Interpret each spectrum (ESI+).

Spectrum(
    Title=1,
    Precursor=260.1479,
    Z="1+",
    peak_list=[(61.0401,14),(70.0655,12,"C4H8N+"),(84.0445,34,"C4H6NO+"),(84.0808,8,"C5H10N+"),(86.0964,17,"C5H12N+"),(87.0263,8),(93.0697,7,"C7H9+"),(95.0492,6,"C6H7O+"),(97.0281,5,"C5H5O2+"),(102.0550,6,"C4H8NO2+"),(105.0697,6,"C8H9+"),(107.0491,7,"C7H7O+"),(112.0758,20,"C6H10NO+"),(126.0915,9,"C7H12NO+"),(129.0657,7),(130.0499,100,"C5H8NO3+"),(132.0477,10),(132.1021,8,"C6H14NO2+"),(133.0646,7,"C9H9O+"),(135.0802,6,"C9H11O+"),(136.0756,7,"C8H10NO+"),(137.0960,6,"C9H13O+"),(145.0756,5),(146.0602,6,"C9H8NO+"),(151.0754,7,"C9H11O2+"),(153.1023,6),(161.0962,5,"C11H13O+ (loss of CH9NO4)"),(163.0753,8,"C10H11O2+ (loss of C2H11NO3)"),(170.0599,8),(177.0909,7,"C11H13O2+ (loss of CH9NO3)"),(186.0220,14),(188.0705,23),(195.1380,6),(197.1283,37),(202.0165,6),(218.0485,6)]
)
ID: Likely formula C12H21NO5 ([M+H]+, ion C12H22NO5+). This scan alone may not settle the call. Retention 1.3 min.

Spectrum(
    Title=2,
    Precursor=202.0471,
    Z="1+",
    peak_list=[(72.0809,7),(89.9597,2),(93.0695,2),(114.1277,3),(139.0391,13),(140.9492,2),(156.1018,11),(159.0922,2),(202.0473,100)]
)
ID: Ion formula probably C9H9NNaO3+. Another ion of the same compound would help confirm this. Retention 1.3 min.

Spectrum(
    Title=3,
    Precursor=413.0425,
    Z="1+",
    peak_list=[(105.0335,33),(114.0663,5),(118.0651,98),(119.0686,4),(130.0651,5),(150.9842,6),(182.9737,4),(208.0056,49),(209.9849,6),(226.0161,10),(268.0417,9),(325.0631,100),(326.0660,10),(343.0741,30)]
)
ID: Probably not a sample metabolite as such: iron adduct ion, FeC18H17N2O6+. Retention 1.3 min.

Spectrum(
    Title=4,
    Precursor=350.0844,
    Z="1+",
    peak_list=[(61.0401,7),(85.0285,5,"C4H5O2+"),(99.0439,15,"C5H7O2+"),(114.0661,4),(126.0217,5),(127.0389,31,"C6H7O3+"),(174.0526,100,"C8H9NNaO2+"),(175.0418,12),(263.1742,6),(306.2157,5),(350.0861,8,"precursor")]
)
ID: Tentatively Acetaminophen glucuronide, CC(=O)Nc1ccc(OC2OC(C(=O)O)C(O)C(O)C2O)cc1 or a related isomer (C14H17NO8, [M+Na]+). Retention 1.3 min.
Structure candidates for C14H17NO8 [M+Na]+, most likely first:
- Acetaminophen glucuronide, CC(=O)Nc1ccc(OC2OC(C(=O)O)C(O)C(O)C2O)cc1 (0.55)
- none of these (0.45)

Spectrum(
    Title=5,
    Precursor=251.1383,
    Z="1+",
    peak_list=[(69.0701,5,"C5H9+"),(76.0216,5),(86.0600,17,"C4H8NO+"),(88.0392,6,"C3H6NO2+"),(91.0542,13,"C7H7+"),(103.0542,7,"C8H7+"),(118.0320,4),(120.0807,84,"C8H10N+"),(122.0269,49),(131.0491,15,"C9H7O+"),(133.0605,5,"C4H9N2O3+"),(137.0598,4,"C8H9O2+"),(146.0269,4),(149.0596,6,"C9H9O2+"),(149.1073,42,"C9H13N2+"),(164.0375,22),(166.0862,48,"C9H12NO2+ (loss of C4H7NO)"),(170.0963,4,"C12H12N+ (loss of CH7NO3)"),(188.1068,84,"C12H14NO+ (loss of CH5NO2)"),(189.1107,4),(193.0970,34,"C10H13N2O2+ (loss of C3H6O)"),(205.0969,4,"C11H13N2O2+ (loss of C2H6O)"),(207.0765,6,"C10H11N2O3+ (loss of C3H8)"),(233.0922,15),(234.0749,4),(234.1123,100,"C13H16NO3+ (loss of NH3)"),(235.1162,8),(251.1389,14,"precursor")]
)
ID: Likely formula C13H18N2O3 ([M+H]+, ion C13H19N2O3+). This scan alone may not settle the call. Retention 1.3 min.
Structure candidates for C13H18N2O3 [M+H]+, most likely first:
- 2-(4-aminobutanoylamino)-3-phenylpropanoic acid, NCCCC(=O)NC(Cc1ccccc1)C(=O)O (in silico) (0.17)
- none of these (0.83)

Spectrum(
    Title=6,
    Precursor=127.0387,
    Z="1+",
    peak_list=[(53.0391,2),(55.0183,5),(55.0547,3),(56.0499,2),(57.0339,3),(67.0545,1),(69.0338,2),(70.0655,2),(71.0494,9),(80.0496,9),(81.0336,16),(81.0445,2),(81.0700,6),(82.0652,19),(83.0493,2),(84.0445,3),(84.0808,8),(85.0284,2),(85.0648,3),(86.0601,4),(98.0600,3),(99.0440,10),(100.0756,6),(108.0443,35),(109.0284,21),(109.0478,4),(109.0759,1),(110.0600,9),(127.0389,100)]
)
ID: Mass differences fit H2O to 109.0284, CO to 99.0440, CH2O2 to 81.0336. Small ions: 109.0284 C6H5O2+, 99.0440 C5H7O2+, 83.0493 C5H7O+, 81.0445 C4H5N2+, 81.0336 C5H5O+, 71.0494 C4H7O+, 69.0338 C4H5O+, 57.0339 C3H5O+, 55.0547 C4H7+, 55.0183 C3H3O+. Retention 1.3 min.

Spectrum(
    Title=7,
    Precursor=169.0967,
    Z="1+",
    peak_list=[(67.0546,12,"C5H7+"),(70.0653,41,"C4H8N+ (loss of C4H5NO2)"),(79.0545,14,"C6H7+ (loss of C2H6N2O2)"),(81.0700,24,"C6H9+ (loss of C2H4N2O2)"),(94.0286,15,"C5H4NO+ (loss of C3H9NO)"),(95.0127,72,"C5H3O2+ (loss of C3H10N2)"),(95.0495,13,"C6H7O+ (loss of C2H6N2O)"),(95.0855,36,"C7H11+ (loss of CH2N2O2)"),(96.0681,45),(96.0808,12,"C6H10N+ (loss of C2H3NO2)"),(97.0760,18,"C5H9N2+ (loss of C3H4O2)"),(98.0599,26,"C5H8NO+ (loss of C3H5NO)"),(100.0755,29,"C5H10NO+ (loss of C3H3NO)"),(105.0698,12),(109.0645,12,"C7H9O+ (loss of CH4N2O)"),(109.0760,61,"C6H9N2+ (loss of C2H4O2)"),(110.0602,14,"C6H8NO+ (loss of C2H5NO)"),(111.0438,18,"C6H7O2+ (loss of C2H6N2)"),(114.0663,19),(123.0440,46,"C7H7O2+ (loss of CH6N2)"),(123.0552,33,"C6H7N2O+ (loss of C2H6O)"),(123.0803,53),(124.0394,33,"C6H6NO2+ (loss of C2H7N)"),(124.0757,44,"C7H10NO+ (loss of CH3NO)"),(124.0867,32),(125.0709,20,"C6H9N2O+ (loss of C2H4O)"),(126.0548,25,"C6H8NO2+ (loss of C2H5N)"),(126.1024,25),(128.0704,11,"C6H10NO2+ (loss of C2H3N)"),(142.0862,11,"C7H12NO2+ (loss of HCN)"),(151.0388,17),(151.0750,16),(151.0867,33,"C8H11N2O+ (loss of H2O)"),(152.0341,32),(152.0701,30,"C8H10NO2+ (loss of NH3)"),(169.0973,100,"precursor")]
)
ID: Tentatively N-(3-aminopropyl)furan-2-carboxamide, NCCCNC(=O)c1ccco1 or a related isomer (C8H12N2O2, [M+H]+). Retention 1.3 min.
Structure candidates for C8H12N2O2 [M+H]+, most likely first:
- N-(3-aminopropyl)furan-2-carboxamide, NCCCNC(=O)c1ccco1 (0.41)
- none of these (0.59)

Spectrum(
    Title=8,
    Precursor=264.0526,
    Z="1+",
    peak_list=[(61.0399,20),(70.0290,100),(70.0654,34),(84.0444,27),(84.0809,30),(85.0397,34),(86.0601,93),(86.0966,23),(91.0543,24,"C7H7+"),(105.0335,87,"C7H5O+"),(120.0806,14),(128.0704,9),(129.0661,13),(130.0499,98),(132.0656,17),(132.0806,26),(136.0759,23),(146.0600,29),(146.0959,15),(147.0766,11),(147.0908,5),(149.0598,21),(169.0311,5,"C8H9O2S+ (loss of CH5NO4)"),(172.0757,28),(173.0791,9),(180.0656,22,"C9H10NO3+ (loss of H4O3S)"),(188.0705,51),(189.0732,9),(189.1020,54),(190.1049,9),(202.1219,14),(211.0415,8),(217.0974,27),(229.0527,5),(245.0922,16),(264.0491,22)]
)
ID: Ion formula probably C9H14NO6S+. Another ion of the same compound would help confirm this. Retention 1.3 min.

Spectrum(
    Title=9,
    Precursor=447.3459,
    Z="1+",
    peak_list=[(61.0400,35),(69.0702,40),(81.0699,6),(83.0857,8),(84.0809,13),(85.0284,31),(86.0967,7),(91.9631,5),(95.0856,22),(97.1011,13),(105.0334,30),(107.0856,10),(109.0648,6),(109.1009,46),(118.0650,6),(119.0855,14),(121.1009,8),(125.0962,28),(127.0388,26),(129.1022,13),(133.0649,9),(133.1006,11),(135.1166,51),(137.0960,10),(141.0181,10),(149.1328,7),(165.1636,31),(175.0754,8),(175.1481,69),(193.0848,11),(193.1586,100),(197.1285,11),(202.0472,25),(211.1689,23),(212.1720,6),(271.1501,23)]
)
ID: Small ions: 165.1636 C12H21+, 149.1328 C11H17+, 137.0960 C9H13O+, 135.1166 C10H15+, 133.1006 C10H13+, 129.1022 C6H13N2O+, 127.0388 C6H7O3+, 125.0962 C8H13O+, 121.1009 C9H13+, 119.0855 C9H11+, 118.0650 C8H8N+, 109.1009 C8H13+, 109.0648 C7H9O+, 107.0856 C8H11+, 97.1011 C7H13+, 95.0856 C7H11+, 86.0967 C5H12N+, 85.0284 C4H5O2+, 84.0809 C5H10N+, 83.0857 C6H11+, 81.0699 C6H9+, 69.0702 C5H9+. Retention 1.4 min.

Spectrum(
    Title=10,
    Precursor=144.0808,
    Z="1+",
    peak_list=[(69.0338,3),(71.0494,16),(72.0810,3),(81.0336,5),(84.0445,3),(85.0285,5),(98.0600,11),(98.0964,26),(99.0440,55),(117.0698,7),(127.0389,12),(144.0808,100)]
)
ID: Ion formula probably C10H10N+. This scan alone may not settle the call. Retention 1.4 min.

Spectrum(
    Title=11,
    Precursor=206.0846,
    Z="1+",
    peak_list=[(60.0447,4,"C2H6NO+"),(61.0110,8,"C2H5S+"),(69.0338,100,"C4H5O+"),(78.0373,4,"C2H8NS+"),(81.0336,4,"C5H5O+"),(86.0601,92,"C4H8NO+"),(87.0441,7,"C4H7O2+"),(91.0541,18,"C7H7+"),(103.0211,10,"C4H7OS+"),(119.0161,12,"C4H7O2S+ (loss of C4H9NO)"),(120.0477,75,"C4H10NOS+ (loss of C4H6O2)"),(132.0443,28),(146.0625,16,"C6H12NOS+ (loss of C2H4O2)"),(147.0473,28,"C6H11O2S+ (loss of C2H5NO)"),(160.0393,28),(160.0754,6),(178.0498,50),(188.0343,11),(188.0725,21),(206.0815,7)]
)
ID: Likely formula C8H15NO3S ([M+H]+, ion C8H16NO3S+). Retention 1.4 min.

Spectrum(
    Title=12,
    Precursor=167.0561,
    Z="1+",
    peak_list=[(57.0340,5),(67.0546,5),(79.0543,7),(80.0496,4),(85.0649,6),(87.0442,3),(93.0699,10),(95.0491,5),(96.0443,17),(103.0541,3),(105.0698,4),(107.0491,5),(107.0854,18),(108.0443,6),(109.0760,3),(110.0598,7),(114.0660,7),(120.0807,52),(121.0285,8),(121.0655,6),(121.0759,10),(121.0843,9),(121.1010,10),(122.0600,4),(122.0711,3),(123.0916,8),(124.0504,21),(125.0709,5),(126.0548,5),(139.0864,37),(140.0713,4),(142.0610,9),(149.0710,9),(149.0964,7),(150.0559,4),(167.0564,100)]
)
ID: Likely formula C6H6N4O2 ([M+H]+, ion C6H7N4O2+). Retention 1.4 min.

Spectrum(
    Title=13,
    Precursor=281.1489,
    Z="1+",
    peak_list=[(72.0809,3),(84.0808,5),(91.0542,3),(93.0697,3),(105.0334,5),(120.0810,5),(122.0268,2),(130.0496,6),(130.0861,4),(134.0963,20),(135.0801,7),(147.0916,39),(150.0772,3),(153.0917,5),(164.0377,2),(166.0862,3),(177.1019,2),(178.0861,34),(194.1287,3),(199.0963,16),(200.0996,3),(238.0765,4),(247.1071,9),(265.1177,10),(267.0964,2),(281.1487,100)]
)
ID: Small ions: 153.0917 C9H13O2+, 147.0916 C9H11N2+, 134.0963 C9H12N+, 130.0496 C5H8NO3+, 120.0810 C8H10N+, 93.0697 C7H9+, 91.0542 C7H7+, 84.0808 C5H10N+, 72.0809 C4H10N+. Tentative formulas, best first: C14H21N2O4+, score 0.50. Retention 1.4 min.

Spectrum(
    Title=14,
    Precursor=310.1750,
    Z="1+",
    peak_list=[(84.0444,12,"C4H6NO+"),(91.0541,7,"C7H7+"),(129.0657,15,"C5H9N2O2+"),(130.0498,100,"C5H8NO3+"),(136.0756,15,"C8H10NO+"),(147.0763,12,"C5H11N2O3+"),(248.0913,6),(265.1178,14,"C13H17N2O4+ (loss of C2H7N)")]
)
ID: Ion formula probably C15H24N3O4+. Likely class: Carboxylic acids and derivatives. Retention 1.4 min.

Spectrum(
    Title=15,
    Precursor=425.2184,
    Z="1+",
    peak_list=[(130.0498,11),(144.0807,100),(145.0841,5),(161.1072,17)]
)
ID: Tentative formulas, best first: C23H29N4O4+, score 0.56. Top candidate: [M+H]+ of C23H28N4O4. If C23H29N4O4+: peaks explained: 161.1072 C10H13N2+, 144.0807 C10H10N+, 130.0498 C5H8NO3+. Retention 1.4 min.

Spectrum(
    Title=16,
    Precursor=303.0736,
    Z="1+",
    peak_list=[(60.0812,14,"C3H10N+"),(61.0401,4),(81.0700,19,"C6H9+"),(83.0606,4,"C4H7N2+"),(83.0855,4,"C6H11+"),(84.0445,13,"C4H6NO+"),(84.0809,23,"C5H10N+"),(85.0285,100,"C4H5O2+"),(86.0319,5),(95.0855,26,"C7H11+"),(113.0596,6,"C6H9O2+"),(123.0805,16,"C8H11O+"),(126.0913,10,"C7H12NO+"),(129.0656,12,"C5H9N2O2+"),(130.0498,20,"C5H8NO3+"),(130.0863,12,"C6H12NO2+"),(141.0911,8,"C8H13O2+"),(144.1017,4,"C7H14NO2+"),(147.0767,7,"C5H11N2O3+"),(156.1022,7,"C8H14NO2+"),(169.1334,14),(174.1126,8),(211.1440,19),(212.1476,5),(215.1392,5),(225.1134,7),(239.1394,6),(243.1227,6),(244.0274,12),(245.1009,6),(257.1490,14),(267.1335,4),(268.0277,5),(285.1184,7),(286.0369,8),(303.0726,20,"precursor")]
)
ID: Likely formula C13H16N2O4 ([M+K]+, ion C13H16KN2O4+). Another ion of the same compound would help confirm this. Retention 1.5 min.

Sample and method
Source: Homo sapiens
Instrument: Q Exactive
Method: C18 RP-UHPLC, positive mode, Q Exactive
Material: urine
Title: IIN - Seed Urine Data
Tags: Urine, Diabetes, Human
Accession: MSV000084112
